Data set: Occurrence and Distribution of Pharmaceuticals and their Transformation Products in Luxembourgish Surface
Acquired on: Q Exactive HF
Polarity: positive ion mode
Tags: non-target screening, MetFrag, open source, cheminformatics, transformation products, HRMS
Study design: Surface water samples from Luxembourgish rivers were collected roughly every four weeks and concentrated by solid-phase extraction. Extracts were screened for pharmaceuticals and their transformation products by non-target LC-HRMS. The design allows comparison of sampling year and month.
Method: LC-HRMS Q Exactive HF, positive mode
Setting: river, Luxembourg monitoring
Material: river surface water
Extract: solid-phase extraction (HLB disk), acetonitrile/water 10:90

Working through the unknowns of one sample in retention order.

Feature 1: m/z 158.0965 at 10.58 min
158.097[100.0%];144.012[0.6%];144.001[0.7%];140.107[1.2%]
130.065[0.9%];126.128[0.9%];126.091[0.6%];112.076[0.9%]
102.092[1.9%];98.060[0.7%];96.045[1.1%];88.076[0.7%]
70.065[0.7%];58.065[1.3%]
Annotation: Composition C11H12N+; not identified further. This scan alone may not settle the call.

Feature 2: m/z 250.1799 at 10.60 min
250.180[32.9%] [C15H24NO2+ precursor];232.133[1.7%];232.097[3.5%];232.061[1.2%]
222.112[1.4%];204.102[1.9%];158.118[5.6%] [C8H16NO2+ (C7H8 lost)];121.076[5.1%]
91.054[9.5%] [C7H7+];58.065[100.0%] [C3H8N+]
Annotation: Ion C15H24NO2+, likely [M]+ of C15H24NO2; structure open.
Ranked candidates: C[N+](C)(CCCCCC(=O)O)Cc1ccccc1 as [M]+ (in silico), p=16%; N,O-Desmethyltramadol, CN(C)CC1CCCCC1(O)c1cccc(O)c1 as [M+H]+, p=10%; none of these, p=74%

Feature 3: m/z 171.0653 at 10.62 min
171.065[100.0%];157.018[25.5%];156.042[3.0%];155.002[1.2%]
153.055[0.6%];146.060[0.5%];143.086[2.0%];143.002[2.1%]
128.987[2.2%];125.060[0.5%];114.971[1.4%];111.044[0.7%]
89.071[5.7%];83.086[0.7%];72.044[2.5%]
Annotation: Best ion formula, uncertain: C8H11O4+. This ion alone may not settle the call.
